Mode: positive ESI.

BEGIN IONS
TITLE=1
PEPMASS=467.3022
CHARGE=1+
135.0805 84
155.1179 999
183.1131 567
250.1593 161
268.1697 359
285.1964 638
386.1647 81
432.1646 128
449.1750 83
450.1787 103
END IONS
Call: Ion C27H39N4O3+, likely [M+H]+ of C27H38N4O3; structure open. Elutes at 366 s.
Candidates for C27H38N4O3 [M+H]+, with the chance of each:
CC(C)C(C(=O)NC(Cc1ccccc1)CC(O)C(N)Cc1ccccc1)N1CCCNC1=O, p=50%
none of these, p=50%
Peak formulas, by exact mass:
285.1964 = C18H25N2O+ loss of C9H14N2O2
268.1697 = C18H22NO+ loss of C9H17N3O2
250.1593 = C18H20N+
183.1131 = C9H15N2O2+
155.1179 = C8H15N2O+
135.0805 = C9H11O+

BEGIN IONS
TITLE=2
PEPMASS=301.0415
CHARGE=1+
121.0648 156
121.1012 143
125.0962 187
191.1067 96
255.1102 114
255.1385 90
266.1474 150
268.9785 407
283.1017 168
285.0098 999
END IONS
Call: By mass alone: 121.0648 C8H9O+. Elutes at 376 s.

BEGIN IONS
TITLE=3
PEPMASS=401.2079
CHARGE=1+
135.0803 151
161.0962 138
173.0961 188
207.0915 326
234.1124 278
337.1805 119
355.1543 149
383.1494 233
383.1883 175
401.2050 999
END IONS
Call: Ion C22H29N2O5+, likely [M+H]+ of C22H28N2O5; structure open. A better scan would help confirm this. Elutes at 377 s.
Candidates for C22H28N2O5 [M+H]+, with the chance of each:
CC(Cc1ccc(OCC2CNC(=O)O2)cc1)NCC(O)COc1ccccc1 (in silico), p=14%
none of these, p=86%
Peak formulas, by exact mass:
401.2050 = C22H29N2O5+ precursor
355.1543 = C21H23O5+ loss of CH6N2
234.1124 = C13H16NO3+ loss of C9H13NO2
207.0915 = C14H11N2+ loss of C8H18O5
173.0961 = C12H13O+
161.0962 = C11H13O+
135.0803 = C9H11O+

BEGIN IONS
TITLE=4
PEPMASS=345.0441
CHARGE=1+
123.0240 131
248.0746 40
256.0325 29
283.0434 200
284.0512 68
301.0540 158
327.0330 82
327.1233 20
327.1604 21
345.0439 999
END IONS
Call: Ion C17H11ClFN2O3+, likely [M+H]+ of C17H10ClFN2O3; structure open. Elutes at 379 s.
Candidates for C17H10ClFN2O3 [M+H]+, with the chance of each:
O=C(c1ccccc1F)c1cc(Cl)ccc1-n1cncc1C(=O)O (in silico), p=6%
O=C(c1ccccc1F)c1cc(Cl)ccc1-n1ccnc1C(=O)O (in silico), p=5%
none of these, p=89%
Peak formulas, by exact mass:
345.0439 = C17H11ClFN2O3+ precursor
327.0330 = C17H9ClFN2O2+ loss of H2O
301.0540 = C16H11ClFN2O+ loss of CO2
284.0512 = C16H10ClFN2+•
283.0434 = C16H9ClFN2+ loss of CH2O3
256.0325 = C15H8ClFN+ loss of C2H3NO3
248.0746 = C16H9FN2+•
123.0240 = C7H4FO+

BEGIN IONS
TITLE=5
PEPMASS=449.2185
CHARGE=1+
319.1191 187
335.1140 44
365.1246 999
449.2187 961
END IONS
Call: Tentative composition C24H33O8+. A better scan would help confirm this. Elutes at 380 s.

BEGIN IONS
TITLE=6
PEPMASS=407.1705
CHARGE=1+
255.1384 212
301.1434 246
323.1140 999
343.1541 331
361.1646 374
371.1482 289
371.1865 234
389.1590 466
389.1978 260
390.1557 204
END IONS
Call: Ion C21H27O8+, likely [M+H]+ of C21H26O8; structure open. Elutes at 383 s.
Peak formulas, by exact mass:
389.1590 = C21H25O7+ loss of H2O
371.1482 = C21H23O6+ loss of 2 H2O
361.1646 = C20H25O6+ loss of CH2O2
343.1541 = C20H23O5+ loss of CH2O2 + H2O
301.1434 = C18H21O4+ loss of C3H6O4
255.1384 = C17H19O2+ loss of C4H8O6

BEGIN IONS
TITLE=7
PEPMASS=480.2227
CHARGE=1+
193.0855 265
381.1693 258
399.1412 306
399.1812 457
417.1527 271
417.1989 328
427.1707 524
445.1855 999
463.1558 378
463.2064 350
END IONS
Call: Tentative composition C24H34NO9+. Elutes at 383 s.
Peak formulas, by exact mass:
445.1855 = C24H29O8+ loss of H2O + NH3
417.1989 = C19H31NO9+•
399.1812 = C23H27O6+ loss of CH7NO3
381.1693 = C23H25O5+ loss of CH9NO4
193.0855 = C11H13O3+

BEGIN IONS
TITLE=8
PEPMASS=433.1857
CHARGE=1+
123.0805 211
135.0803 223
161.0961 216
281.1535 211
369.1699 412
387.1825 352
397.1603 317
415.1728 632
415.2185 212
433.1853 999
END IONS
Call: Ion C23H29O8+, likely [M+H]+ of C23H28O8; structure open. Elutes at 383 s.
Peak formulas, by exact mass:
433.1853 = C23H29O8+ precursor
369.1699 = C22H25O5+ loss of CH2O2 + H2O
281.1535 = C19H21O2+ loss of C4H8O6
161.0961 = C11H13O+
135.0803 = C9H11O+
123.0805 = C8H11O+

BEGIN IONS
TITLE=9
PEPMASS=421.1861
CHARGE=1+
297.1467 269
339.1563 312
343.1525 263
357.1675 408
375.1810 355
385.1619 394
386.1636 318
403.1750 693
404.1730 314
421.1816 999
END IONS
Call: Neutral losses: H2O to 403.1750, CH2O2 to 375.1810. Elutes at 388 s.

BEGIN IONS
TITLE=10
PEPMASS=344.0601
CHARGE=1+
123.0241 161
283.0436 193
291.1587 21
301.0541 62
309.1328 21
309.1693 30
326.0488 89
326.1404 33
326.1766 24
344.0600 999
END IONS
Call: Neutral losses: H2O to 326.0488, HNCO to 301.0541. Elutes at 390 s.

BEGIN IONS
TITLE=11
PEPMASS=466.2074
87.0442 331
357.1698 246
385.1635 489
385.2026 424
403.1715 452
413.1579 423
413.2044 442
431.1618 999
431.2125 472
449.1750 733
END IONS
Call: Composition C23H32NO9+; not identified further. Elutes at 390 s.
Peak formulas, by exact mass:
413.2044 = C20H31NO8+•
385.1635 = C22H25O6+ loss of CH7NO3
357.1698 = C21H25O5+ loss of C2H7NO4
87.0442 = C4H7O2+

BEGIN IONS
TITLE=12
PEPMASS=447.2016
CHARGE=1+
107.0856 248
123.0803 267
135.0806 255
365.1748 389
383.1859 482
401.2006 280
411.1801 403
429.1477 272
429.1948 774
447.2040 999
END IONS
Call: Neutral losses: 2 H2O to 411.1801, CH2O2 + H2O to 383.1859. By mass alone: 135.0806 C9H11O+, 123.0803 C8H11O+, 107.0856 C8H11+. Elutes at 391 s.

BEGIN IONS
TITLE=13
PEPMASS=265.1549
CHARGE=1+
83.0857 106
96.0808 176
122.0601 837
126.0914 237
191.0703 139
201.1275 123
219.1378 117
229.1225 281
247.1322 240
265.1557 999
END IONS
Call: Ion C14H21N2O3+, likely [M+H]+ of C14H20N2O3; structure open. Elutes at 392 s.
Peak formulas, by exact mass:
265.1557 = C14H21N2O3+ precursor
191.0703 = C11H11O3+ loss of C3H10N2
126.0914 = C7H12NO+ loss of C7H9NO2
122.0601 = C7H8NO+ loss of C7H13NO2
96.0808 = C6H10N+ loss of C8H11NO3
83.0857 = C6H11+ loss of C8H10N2O3

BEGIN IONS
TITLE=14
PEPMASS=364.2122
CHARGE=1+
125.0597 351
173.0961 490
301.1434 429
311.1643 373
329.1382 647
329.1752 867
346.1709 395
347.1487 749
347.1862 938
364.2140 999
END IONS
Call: Neutral losses: NH3 to 347.1862, H2O + NH3 to 329.1752. By mass alone: 125.0597 C7H9O2+. Elutes at 393 s.

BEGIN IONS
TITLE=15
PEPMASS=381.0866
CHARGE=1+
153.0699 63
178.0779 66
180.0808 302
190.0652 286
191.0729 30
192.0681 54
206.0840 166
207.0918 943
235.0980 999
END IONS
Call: Tentatively O=C(O)c1c(Cl)ncn1Cc1ccc(-c2ccccc2-c2nn[nH]n2)cc1 or a related isomer (C18H13ClN6O2, [M+H]+). Elutes at 396 s.
Candidates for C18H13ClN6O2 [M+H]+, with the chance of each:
O=C(O)c1c(Cl)ncn1Cc1ccc(-c2ccccc2-c2nn[nH]n2)cc1, p=18%
O=c1[nH]c(=O)n(Cc2ccc(-c3ccccc3-c3nn[nH]n3)cc2)cc1Cl (in silico), p=3%
none of these, p=79%
Peak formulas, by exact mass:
235.0980 = C14H11N4+ loss of C4H3ClN2O2
207.0918 = C14H11N2+ loss of C4H3ClN4O2
206.0840 = C14H10N2+•
190.0652 = C14H8N+ loss of C4H6ClN5O2
180.0808 = C13H10N+
153.0699 = C12H9+

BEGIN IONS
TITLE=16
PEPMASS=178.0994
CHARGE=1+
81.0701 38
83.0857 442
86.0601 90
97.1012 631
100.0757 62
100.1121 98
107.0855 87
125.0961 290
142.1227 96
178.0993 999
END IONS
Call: Tentatively 8-chlorooctanamide, NC(=O)CCCCCCCCl (C8H16ClNO, [M+H]+). Elutes at 399 s.
Candidates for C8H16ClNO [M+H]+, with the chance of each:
8-chlorooctanamide, NC(=O)CCCCCCCCl, p=64%
none of these, p=36%
Peak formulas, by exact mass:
178.0993 = C8H17ClNO+ precursor
142.1227 = C8H16NO+ loss of HCl
100.1121 = C6H14N+ loss of C2H3ClO
100.0757 = C5H10NO+ loss of C3H7Cl
97.1012 = C7H13+ loss of CH4ClNO
86.0601 = C4H8NO+ loss of C4H9Cl
83.0857 = C6H11+ loss of C2H6ClNO
81.0701 = C6H9+ loss of C2H8ClNO

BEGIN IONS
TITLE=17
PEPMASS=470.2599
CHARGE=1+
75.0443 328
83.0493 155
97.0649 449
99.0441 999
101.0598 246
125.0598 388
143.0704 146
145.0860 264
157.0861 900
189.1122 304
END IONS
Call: Ion C20H40NO11+, likely [M+NH4]+ of C20H36O11; structure open. Elutes at 399 s.
Candidates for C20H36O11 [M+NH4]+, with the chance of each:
COC1OC(C)C(OC)C(C)(OC2OC(CO)C(OC)C(OC)C2OC(C)=O)C1OC, p=10%
none of these, p=90%
Peak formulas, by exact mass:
189.1122 = C9H17O4+
157.0861 = C8H13O3+
145.0860 = C7H13O3+
143.0704 = C7H11O3+
125.0598 = C7H9O2+
101.0598 = C5H9O2+
99.0441 = C5H7O2+
97.0649 = C6H9O+
83.0493 = C5H7O+
75.0443 = C3H7O2+

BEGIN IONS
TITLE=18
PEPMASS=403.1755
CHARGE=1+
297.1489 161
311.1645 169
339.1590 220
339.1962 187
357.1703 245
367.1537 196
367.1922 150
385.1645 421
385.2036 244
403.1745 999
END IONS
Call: Ion C22H27O7+, likely [M+H]+ of C22H26O7; structure open. A better scan would help confirm this. Elutes at 401 s.
Peak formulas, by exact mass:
403.1745 = C22H27O7+ precursor
385.1645 = C22H25O6+ loss of H2O
367.1537 = C22H23O5+ loss of 2 H2O
357.1703 = C21H25O5+ loss of CH2O2
339.1590 = C21H23O4+ loss of CH2O2 + H2O
311.1645 = C20H23O3+ loss of C2H4O4
297.1489 = C19H21O3+ loss of C3H6O4

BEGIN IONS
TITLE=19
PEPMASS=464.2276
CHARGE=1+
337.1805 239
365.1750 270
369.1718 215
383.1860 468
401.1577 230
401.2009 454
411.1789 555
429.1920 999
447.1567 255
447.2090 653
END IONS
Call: Ion C24H34NO8+, likely [M+NH4]+ of C24H30O8; structure open. Elutes at 405 s.
Peak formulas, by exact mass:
429.1920 = C24H29O7+ loss of H2O + NH3
411.1789 = C24H27O6+ loss of 2 H2O + NH3
383.1860 = C23H27O5+ loss of CH7NO3
365.1750 = C23H25O4+ loss of CH9NO4
337.1805 = C22H25O3+ loss of C2H9NO5

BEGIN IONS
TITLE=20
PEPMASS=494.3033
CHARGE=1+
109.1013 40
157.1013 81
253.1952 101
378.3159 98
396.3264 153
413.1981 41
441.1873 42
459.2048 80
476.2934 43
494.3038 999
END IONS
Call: Neutral losses: H2O to 476.2934, H3PO4 to 396.3264. By mass alone: 157.1013 C12H13+, 109.1013 C8H13+. Tentative formulas, best first: C27H45NO5P+ (score 0.35, explains 69%). Elutes at 408 s.

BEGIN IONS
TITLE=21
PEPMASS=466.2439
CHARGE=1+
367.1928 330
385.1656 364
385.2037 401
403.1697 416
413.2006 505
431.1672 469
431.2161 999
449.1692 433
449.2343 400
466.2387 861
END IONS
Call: No annotation. Elutes at 411 s.

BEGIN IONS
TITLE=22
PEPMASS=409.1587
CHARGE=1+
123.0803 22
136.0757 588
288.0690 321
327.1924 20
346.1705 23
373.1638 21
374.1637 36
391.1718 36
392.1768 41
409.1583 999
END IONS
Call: By mass alone: 136.0757 C8H10NO+. Possible markers: 136.0757 (tyrosine immonium). Tentative formulas, best first: C23H25N2O3S+ (score 0.24, explains 75%). Elutes at 414 s.

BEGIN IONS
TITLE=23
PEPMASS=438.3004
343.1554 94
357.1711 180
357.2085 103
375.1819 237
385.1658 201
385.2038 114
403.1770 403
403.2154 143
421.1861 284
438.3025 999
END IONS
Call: Unassigned. Elutes at 414 s.

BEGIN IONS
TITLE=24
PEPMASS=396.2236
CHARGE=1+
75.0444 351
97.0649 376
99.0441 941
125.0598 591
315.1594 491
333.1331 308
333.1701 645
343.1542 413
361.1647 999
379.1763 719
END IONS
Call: Composition C17H34NO9+; not identified further. A better scan would help confirm this. Some main peaks are unassigned, so the spectrum may be mixed. Elutes at 415 s.

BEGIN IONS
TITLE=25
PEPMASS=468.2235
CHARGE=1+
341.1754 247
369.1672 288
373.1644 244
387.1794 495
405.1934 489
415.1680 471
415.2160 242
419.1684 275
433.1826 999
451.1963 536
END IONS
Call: Ion C23H34NO9+, likely [M+NH4]+ of C23H30O9; structure open. Elutes at 418 s.
Peak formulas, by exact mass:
451.1963 = C23H31O9+ loss of NH3
387.1794 = C22H27O6+ loss of CH7NO3
373.1644 = C21H25O6+ loss of C2H9NO3
341.1754 = C21H25O4+ loss of C2H9NO5

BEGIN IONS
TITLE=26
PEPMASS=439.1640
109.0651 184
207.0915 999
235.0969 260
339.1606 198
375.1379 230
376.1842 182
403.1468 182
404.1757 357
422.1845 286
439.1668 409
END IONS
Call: Ion C22H24ClN6O2+, likely [M+H]+ of C22H23ClN6O2; structure open. A better scan would help confirm this. Elutes at 421 s.
Candidates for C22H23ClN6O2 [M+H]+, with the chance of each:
CCCC(O)c1nc(Cl)c(CO)n1Cc1ccc(-c2ccccc2-c2nn[nH]n2)cc1, p=13%
CC(O)CCc1nc(Cl)c(CO)n1Cc1ccc(-c2ccccc2-c2nn[nH]n2)cc1, p=11%
none of these, p=76%
Peak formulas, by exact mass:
439.1668 = C22H24ClN6O2+ precursor
339.1606 = C22H19N4+ loss of H5ClN2O2
235.0969 = C14H11N4+
207.0915 = C14H11N2+
109.0651 = C7H9O+

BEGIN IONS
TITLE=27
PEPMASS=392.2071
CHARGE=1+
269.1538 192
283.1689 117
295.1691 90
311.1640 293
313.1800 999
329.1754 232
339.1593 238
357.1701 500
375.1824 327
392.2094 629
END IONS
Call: Neutral losses: H2O + NH3 to 357.1701. Elutes at 421 s.

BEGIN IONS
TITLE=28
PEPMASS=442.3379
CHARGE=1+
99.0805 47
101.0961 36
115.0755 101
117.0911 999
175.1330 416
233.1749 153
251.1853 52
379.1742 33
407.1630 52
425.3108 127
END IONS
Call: [M+NH4]+ of C21H44O8, probably PPG (7), CC(O)COC(C)COC(C)COC(C)COC(C)COC(C)COC(C)CO. Elutes at 425 s.
Candidates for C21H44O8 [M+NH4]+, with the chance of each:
PPG (7), CC(O)COC(C)COC(C)COC(C)COC(C)COC(C)COC(C)CO, p=74%
CC(O)COCC(C)OCC(C)OCC(C)OCC(C)OCC(C)OCC(C)O, p=4%
none of these, p=22%
Peak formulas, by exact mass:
425.3108 = C21H45O8+ loss of NH3
251.1853 = C12H27O5+ loss of C9H21NO3
233.1749 = C12H25O4+
175.1330 = C9H19O3+
117.0911 = C6H13O2+
115.0755 = C6H11O2+
99.0805 = C6H11O+

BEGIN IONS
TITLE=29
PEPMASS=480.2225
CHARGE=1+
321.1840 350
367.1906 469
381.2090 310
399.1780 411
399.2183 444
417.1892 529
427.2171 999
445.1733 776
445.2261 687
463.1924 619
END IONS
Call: Ion C24H34NO9+, likely [M+NH4]+ of C24H30O9; structure open. Elutes at 427 s.
Peak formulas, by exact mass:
367.1906 = C23H27O4+ loss of CH7NO5
321.1840 = C22H25O2+ loss of C2H9NO7

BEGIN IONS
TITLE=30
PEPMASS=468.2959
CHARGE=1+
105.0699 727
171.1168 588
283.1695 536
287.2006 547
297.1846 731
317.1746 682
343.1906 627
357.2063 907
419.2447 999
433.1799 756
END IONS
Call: Ion C25H42NO7+, likely [M+NH4]+ of C25H38O7; structure open. Elutes at 429 s.
Peak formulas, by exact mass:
357.2063 = C22H29O4+ loss of C3H13NO3
287.2006 = C19H27O2+ loss of C6H15NO5
171.1168 = C13H15+
105.0699 = C8H9+

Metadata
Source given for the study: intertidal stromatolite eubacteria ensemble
Instrument: Q Exactive
Study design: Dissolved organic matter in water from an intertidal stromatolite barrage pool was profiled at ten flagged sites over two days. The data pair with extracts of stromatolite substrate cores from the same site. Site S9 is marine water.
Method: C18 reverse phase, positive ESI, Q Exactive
Site: S1
Material: pool water (dissolved organic matter)
Setting: stromatolite barrage pool
Project: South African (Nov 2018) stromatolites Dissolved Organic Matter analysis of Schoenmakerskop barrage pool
